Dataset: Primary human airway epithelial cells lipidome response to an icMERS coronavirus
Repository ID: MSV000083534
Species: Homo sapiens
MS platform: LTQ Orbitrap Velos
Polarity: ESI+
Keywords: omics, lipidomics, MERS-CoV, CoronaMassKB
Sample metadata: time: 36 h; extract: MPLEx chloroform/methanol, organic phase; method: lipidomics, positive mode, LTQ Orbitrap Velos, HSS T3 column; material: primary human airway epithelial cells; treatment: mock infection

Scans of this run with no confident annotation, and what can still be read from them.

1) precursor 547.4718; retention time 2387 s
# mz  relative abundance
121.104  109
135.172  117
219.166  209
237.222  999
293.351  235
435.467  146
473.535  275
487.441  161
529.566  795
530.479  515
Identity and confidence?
Ion formula probably C35H63O4+.

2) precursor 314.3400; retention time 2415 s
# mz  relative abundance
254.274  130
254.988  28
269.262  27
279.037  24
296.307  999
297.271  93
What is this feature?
Ion formula probably C20H44NO+. This scan alone may not settle the call.

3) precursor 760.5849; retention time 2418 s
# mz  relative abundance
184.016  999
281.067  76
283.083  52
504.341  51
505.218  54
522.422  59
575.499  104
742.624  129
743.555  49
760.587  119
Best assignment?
Ion formula probably C42H83NO8P+.
Assigned peaks: 184.016 C7H7NO3P+; 504.341 C26H51NO6P+; 743.555 C42H80O8P+ loss of NH3; 760.587 C42H83NO8P+ (precursor)

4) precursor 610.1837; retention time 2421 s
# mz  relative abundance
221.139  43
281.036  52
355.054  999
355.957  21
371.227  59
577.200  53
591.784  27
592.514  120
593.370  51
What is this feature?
Reads as siloxane background ion. This scan alone may not settle the call.

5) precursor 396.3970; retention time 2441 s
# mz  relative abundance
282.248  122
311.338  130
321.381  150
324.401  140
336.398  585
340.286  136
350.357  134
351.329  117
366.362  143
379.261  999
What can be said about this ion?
Neutral losses: C2H6O to 350.357.

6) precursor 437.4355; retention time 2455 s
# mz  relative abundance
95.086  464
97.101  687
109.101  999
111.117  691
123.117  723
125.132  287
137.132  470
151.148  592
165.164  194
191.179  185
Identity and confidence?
Ion C29H57O2+, likely [M+H]+ of C29H56O2; structure open.
Assigned peaks: 95.086 C7H11+; 97.101 C7H13+; 109.101 C8H13+; 111.117 C8H15+; 123.117 C9H15+; 125.132 C9H17+; 137.132 C10H17+; 151.148 C11H19+; 165.164 C12H21+; 191.179 C14H23+

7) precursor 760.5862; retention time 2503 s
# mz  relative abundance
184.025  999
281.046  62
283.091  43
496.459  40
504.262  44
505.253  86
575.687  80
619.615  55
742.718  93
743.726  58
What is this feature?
Ion formula probably C42H83NO8P+. Class: Glycerophospholipids.
Assigned peaks: 184.025 C7H6NO5+

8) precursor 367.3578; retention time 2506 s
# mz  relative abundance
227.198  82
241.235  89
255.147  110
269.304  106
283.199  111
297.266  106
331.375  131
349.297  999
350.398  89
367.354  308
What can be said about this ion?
Ion formula C24H47O2+; adduct and structure open. This scan alone may not settle the call. Much of the strong signal is not assigned to this ion.
